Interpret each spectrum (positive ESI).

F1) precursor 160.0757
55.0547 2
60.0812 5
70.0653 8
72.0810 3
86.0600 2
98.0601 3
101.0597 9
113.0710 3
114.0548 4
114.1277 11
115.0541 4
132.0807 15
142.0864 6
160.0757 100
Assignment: Ion C10H10NO+, likely [M+H]+ of C10H9NO; structure open. RT 0.4 min.

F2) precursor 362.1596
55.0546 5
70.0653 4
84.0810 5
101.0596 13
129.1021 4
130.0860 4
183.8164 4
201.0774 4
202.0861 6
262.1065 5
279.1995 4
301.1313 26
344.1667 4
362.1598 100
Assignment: Best ion formula, uncertain: C19H24NO6+. Confidence 0.68. RT 0.5 min.
Possible structures for C19H23NO6 [M+H]+ (probability): 10% CC(=O)COCCOCCOc1ccc(N2C(=O)C(C)=C(C)C2=O)cc1 | 90% none of these
Peak assignments: m/z 362.1598 precursor | m/z 301.1313 C17H19NO4+• | m/z 262.1065 C14H16NO4+ | m/z 202.0861 C12H12NO2+ | m/z 130.0860 C6H12NO2+ | m/z 101.0596 C5H9O2+ | m/z 84.0810 C5H10N+ | m/z 70.0653 C4H8N+ | m/z 55.0546 C4H7+

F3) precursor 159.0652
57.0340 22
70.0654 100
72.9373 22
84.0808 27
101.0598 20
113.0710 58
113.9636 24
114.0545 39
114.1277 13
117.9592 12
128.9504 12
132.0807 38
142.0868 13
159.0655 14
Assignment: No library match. No formula scored well. Fragments with one fitting formula: 114.0545 C5H8NO2+, 113.0710 C5H9N2O+, 101.0598 C5H9O2+, 57.0340 C3H5O+. RT 0.5 min.

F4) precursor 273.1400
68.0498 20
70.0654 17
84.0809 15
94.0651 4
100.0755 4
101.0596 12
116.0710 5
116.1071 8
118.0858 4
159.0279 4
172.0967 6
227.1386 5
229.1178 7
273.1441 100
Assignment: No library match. No formula scored well. Fragments with one fitting formula: 118.0858 C5H12NO2+, 116.1071 C6H14NO+, 116.0710 C5H10NO2+, 100.0755 C5H10NO+, 94.0651 C6H8N+, 84.0809 C5H10N+, 70.0654 C4H8N+, 68.0498 C4H6N+. Often a marker: 84.0809 (lysine or pipecolate immonium), 70.0654 (proline immonium); isomers are possible. RT 0.5 min.

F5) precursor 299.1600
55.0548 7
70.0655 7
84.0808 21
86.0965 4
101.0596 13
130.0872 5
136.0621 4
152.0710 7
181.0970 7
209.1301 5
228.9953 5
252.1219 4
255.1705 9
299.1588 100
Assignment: Best ion formula, uncertain: C14H23N2O5+. Confidence 0.84. RT 0.5 min.
Peak assignments: m/z 299.1588 precursor | m/z 255.1705 C13H23N2O3+ | m/z 181.0970 C9H13N2O2+ | m/z 152.0710 C8H10NO2+ | m/z 130.0872 C6H12NO2+ | m/z 101.0596 C5H9O2+ | m/z 86.0965 C5H12N+ | m/z 84.0808 C5H10N+ | m/z 70.0655 C4H8N+ | m/z 55.0548 C4H7+

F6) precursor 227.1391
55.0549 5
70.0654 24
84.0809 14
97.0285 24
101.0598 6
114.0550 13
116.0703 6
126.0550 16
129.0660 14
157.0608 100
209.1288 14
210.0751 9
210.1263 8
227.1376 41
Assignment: [M+H]+ of C11H18N2O3, probably pentobarbital, CCCC(C)C1(CC)C(=O)NC(=O)NC1=O. Confidence 0.86. RT 0.5 min.
Possible structures for C11H18N2O3 [M+H]+ (probability): 86% pentobarbital, CCCC(C)C1(CC)C(=O)NC(=O)NC1=O | 14% none of these
Peak assignments: m/z 227.1376 precursor | m/z 209.1288 C11H17N2O2+ | m/z 157.0608 C6H9N2O3+ | m/z 129.0660 C5H9N2O2+ | m/z 126.0550 C6H8NO2+ | m/z 116.0703 C5H10NO2+ | m/z 114.0550 C5H8NO2+ | m/z 101.0598 C5H9O2+ | m/z 97.0285 C5H5O2+ | m/z 84.0809 C5H10N+ | m/z 70.0654 C4H8N+ | m/z 55.0549 C4H7+

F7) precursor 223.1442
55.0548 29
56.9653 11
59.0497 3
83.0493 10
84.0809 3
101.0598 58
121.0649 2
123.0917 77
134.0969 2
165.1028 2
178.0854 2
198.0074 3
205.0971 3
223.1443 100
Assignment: Best ion formula, uncertain: C12H19N2O2+. Confidence 0.84. RT 0.5 min.
Peak assignments: m/z 223.1443 precursor | m/z 123.0917 C7H11N2+ | m/z 101.0598 C5H9O2+ | m/z 83.0493 C5H7O+ | m/z 59.0497 C3H7O+ | m/z 55.0548 C4H7+

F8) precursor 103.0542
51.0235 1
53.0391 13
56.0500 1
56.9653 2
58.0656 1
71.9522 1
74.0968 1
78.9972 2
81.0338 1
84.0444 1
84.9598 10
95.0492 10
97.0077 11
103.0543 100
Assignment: Composition C8H7+; not identified further. A better scan would help confirm this. RT 0.5 min.

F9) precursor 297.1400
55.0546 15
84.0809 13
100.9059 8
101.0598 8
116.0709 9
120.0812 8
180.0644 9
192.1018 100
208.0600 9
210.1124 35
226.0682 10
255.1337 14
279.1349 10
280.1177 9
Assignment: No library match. No formula scored well. Fragments with one fitting formula: 120.0812 C8H10N+, 116.0709 C5H10NO2+, 84.0809 C5H10N+, 55.0546 C4H7+. RT 0.5 min.

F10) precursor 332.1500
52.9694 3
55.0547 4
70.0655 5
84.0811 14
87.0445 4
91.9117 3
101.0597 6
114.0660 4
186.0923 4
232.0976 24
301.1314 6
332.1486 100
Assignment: Best ion formula, uncertain: C18H22NO5+. A better scan would help confirm this. Confidence 0.89. RT 0.5 min.
Peak assignments: m/z 332.1486 precursor | m/z 301.1314 C17H19NO4+• | m/z 232.0976 C13H14NO3+ | m/z 186.0923 C12H12NO+ | m/z 101.0597 C5H9O2+ | m/z 87.0445 C4H7O2+ | m/z 84.0811 C5H10N+ | m/z 70.0655 C4H8N+ | m/z 55.0547 C4H7+

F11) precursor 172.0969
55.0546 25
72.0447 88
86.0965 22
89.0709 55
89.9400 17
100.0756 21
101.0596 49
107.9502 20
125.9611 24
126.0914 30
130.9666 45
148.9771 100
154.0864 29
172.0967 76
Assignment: Composition C8H14NO3+; not identified further. A better scan would help confirm this. RT 0.5 min.

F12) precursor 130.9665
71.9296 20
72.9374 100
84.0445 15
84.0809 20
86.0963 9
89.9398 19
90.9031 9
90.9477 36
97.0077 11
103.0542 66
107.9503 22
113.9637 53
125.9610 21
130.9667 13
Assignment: Probably not a sample metabolite as such: iron adduct ion, FeC2H5NO2+. Confidence 0.97. RT 0.5 min.

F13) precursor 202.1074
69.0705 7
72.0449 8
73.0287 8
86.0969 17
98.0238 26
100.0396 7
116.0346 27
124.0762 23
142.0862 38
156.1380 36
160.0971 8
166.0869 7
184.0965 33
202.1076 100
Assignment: [M+H-H2O]+ of C9H17NO5, probably pantothenic acid, CC(C)(CO)C(O)C(=O)NCCC(=O)O. Confidence 0.88. RT 0.6 min.
Possible structures for C9H17NO5 [M+H-H2O]+ (probability): 88% pantothenic acid, CC(C)(CO)C(O)C(=O)NCCC(=O)O | 12% none of these
Peak assignments: m/z 202.1076 precursor | m/z 184.0965 C9H14NO3+ | m/z 166.0869 C9H12NO2+ | m/z 160.0971 C7H14NO3+ | m/z 142.0862 C7H12NO2+ | m/z 124.0762 C7H10NO+ | m/z 116.0346 C4H6NO3+ | m/z 100.0396 C4H6NO2+ | m/z 98.0238 C4H4NO2+ | m/z 86.0969 C5H12N+ | m/z 73.0287 C3H5O2+ | m/z 72.0449 C3H6NO+ | m/z 69.0705 C5H9+

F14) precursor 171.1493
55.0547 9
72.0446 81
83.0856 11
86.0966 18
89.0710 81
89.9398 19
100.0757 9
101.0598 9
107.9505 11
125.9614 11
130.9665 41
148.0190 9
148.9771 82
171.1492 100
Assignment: Best ion formula, uncertain: C9H19N2O+. Confidence 0.86. RT 0.6 min.
Peak assignments: m/z 171.1492 precursor | m/z 100.0757 C5H10NO+ | m/z 89.0710 C3H9N2O+ | m/z 86.0966 C5H12N+ | m/z 83.0856 C6H11+ | m/z 72.0446 C3H6NO+ | m/z 55.0547 C4H7+

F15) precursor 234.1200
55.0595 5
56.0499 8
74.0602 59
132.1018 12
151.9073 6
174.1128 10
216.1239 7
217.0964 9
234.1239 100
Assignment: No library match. No formula scored well. Fragments with one fitting formula: 174.1128 C8H16NO3+, 132.1018 C6H14NO2+, 74.0602 C3H8NO+, 56.0499 C3H6N+. RT 0.6 min.

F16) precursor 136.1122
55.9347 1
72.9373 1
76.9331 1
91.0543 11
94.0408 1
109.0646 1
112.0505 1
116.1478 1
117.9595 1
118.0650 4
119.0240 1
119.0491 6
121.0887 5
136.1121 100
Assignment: Composition C9H14N+; not identified further. A better scan would help confirm this. Confidence 0.98. RT 0.6 min.
Peak assignments: m/z 136.1121 precursor | m/z 121.0887 C8H11N+• | m/z 91.0543 C7H7+

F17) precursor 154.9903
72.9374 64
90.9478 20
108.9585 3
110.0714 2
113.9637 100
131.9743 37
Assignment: Likely inorganic or metal-containing ion. Confidence 0.80. RT 0.6 min.

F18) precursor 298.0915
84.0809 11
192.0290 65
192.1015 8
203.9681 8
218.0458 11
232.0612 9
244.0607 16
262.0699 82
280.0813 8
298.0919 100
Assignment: Ion C13H16NO7+, likely [M+H]+ of C13H15NO7; structure open. Confidence 0.86. RT 0.6 min.
Peak assignments: m/z 298.0919 precursor | m/z 280.0813 C13H14NO6+ | m/z 244.0607 C13H10NO4+ | m/z 232.0612 C12H10NO4+ | m/z 192.1015 C11H14NO2+ | m/z 192.0290 C9H6NO4+ | m/z 84.0809 C5H10N+

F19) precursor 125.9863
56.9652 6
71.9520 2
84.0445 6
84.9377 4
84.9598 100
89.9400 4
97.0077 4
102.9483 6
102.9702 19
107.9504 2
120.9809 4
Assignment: Probably not a sample metabolite as such: calcium adduct ion, CaC3H4NO2+. Confidence 0.65. RT 0.6 min.

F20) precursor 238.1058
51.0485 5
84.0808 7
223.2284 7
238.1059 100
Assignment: Best ion formula, uncertain: C10H17NNaO4+. This ion alone may not settle the call. RT 0.6 min.

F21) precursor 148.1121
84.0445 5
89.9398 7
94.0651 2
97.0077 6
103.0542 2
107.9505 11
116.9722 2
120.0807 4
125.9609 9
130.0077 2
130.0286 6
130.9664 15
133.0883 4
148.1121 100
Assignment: Best ion formula, uncertain: C10H14N+. This ion alone may not settle the call. RT 0.6 min.

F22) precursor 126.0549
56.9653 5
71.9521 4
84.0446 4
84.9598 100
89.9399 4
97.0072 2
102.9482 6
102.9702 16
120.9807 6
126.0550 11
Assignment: Composition C6H8NO2+; not identified further. A better scan would help confirm this. Some main peaks are unassigned, so the spectrum may be mixed. RT 0.6 min.

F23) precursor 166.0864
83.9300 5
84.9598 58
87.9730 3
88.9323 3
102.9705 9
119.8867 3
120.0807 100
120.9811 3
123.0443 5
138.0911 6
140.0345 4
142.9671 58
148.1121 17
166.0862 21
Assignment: [M+H]+ of C9H11NO2, probably Phenylalanine, NC(Cc1ccccc1)C(=O)O. Some main peaks are unassigned, so the spectrum may be mixed. RT 0.6 min.

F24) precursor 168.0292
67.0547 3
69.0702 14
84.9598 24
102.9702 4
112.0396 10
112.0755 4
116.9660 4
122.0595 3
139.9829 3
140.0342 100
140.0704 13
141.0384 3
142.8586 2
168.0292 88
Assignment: [M+H]+ of C7H5NO4; a weak lead is 2,6-Pyridinedicarboxylic acid, O=C(O)c1cccc(C(=O)O)n1 or something close to it. Confidence 0.54. RT 0.6 min.
Possible structures for C7H5NO4 [M+H]+ (probability): 48% 2,6-Pyridinedicarboxylic acid, O=C(O)c1cccc(C(=O)O)n1 | 6% Lutidinic acid, O=C(O)c1ccnc(C(=O)O)c1 | 3% 6-formyl-4-oxo-1H-pyridine-2-carboxylic acid, O=Cc1cc(=O)cc(C(=O)O)[nH]1 | 3% 6-formyl-5-hydroxypyridine-2-carboxylic acid, O=Cc1nc(C(=O)O)ccc1O | 40% none of these
Peak assignments: m/z 168.0292 precursor | m/z 140.0342 C6H6NO3+ | m/z 112.0396 C5H6NO2+

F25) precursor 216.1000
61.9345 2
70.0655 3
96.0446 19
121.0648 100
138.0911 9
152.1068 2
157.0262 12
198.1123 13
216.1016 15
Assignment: Ion C13H14NO2+, likely [M+H]+ of C13H13NO2; structure open. Confidence 0.86. RT 0.7 min.
Peak assignments: m/z 216.1016 precursor | m/z 121.0648 C8H9O+ | m/z 96.0446 C5H6NO+

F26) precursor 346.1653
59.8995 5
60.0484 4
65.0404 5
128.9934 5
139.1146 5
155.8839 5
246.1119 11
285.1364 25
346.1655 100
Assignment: Best ion formula, uncertain: C19H24NO5+. A better scan would help confirm this. Confidence 0.80. RT 0.8 min.
Peak assignments: m/z 346.1655 precursor | m/z 285.1364 C17H19NO3+• | m/z 246.1119 C14H16NO3+

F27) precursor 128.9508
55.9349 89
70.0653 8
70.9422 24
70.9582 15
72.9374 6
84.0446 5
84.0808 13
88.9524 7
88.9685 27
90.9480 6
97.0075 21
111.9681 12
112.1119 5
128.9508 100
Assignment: Likely inorganic or metal-containing ion. Confidence 0.80. RT 0.9 min.

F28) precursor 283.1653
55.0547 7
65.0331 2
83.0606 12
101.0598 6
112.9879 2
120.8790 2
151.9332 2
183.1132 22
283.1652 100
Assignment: Best ion formula, uncertain: C14H23N2O4+. Confidence 0.62. RT 1.0 min.
Possible structures for C14H23N2O4 [M]+ (probability): 16% Cc1n(CCCCC(=O)O)cc[n+]1CCCCC(=O)O (in silico) | 84% none of these
Peak assignments: m/z 283.1652 precursor | m/z 183.1132 C9H15N2O2+ | m/z 112.9879 C4HO4+ | m/z 101.0598 C5H9O2+ | m/z 83.0606 C4H7N2+ | m/z 55.0547 C4H7+

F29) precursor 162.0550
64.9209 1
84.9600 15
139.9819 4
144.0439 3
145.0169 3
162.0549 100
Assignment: Composition C9H8NO2+; not identified further. A better scan would help confirm this. RT 1.1 min.

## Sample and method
Species: Rattus norvegicus
Instrument: Q Exactive
Extract: 50% MeOH
Method: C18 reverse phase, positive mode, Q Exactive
Setting: site MI
Material: cecum
Data set: CMI - SEED - Cecum Metabolomics
MassIVE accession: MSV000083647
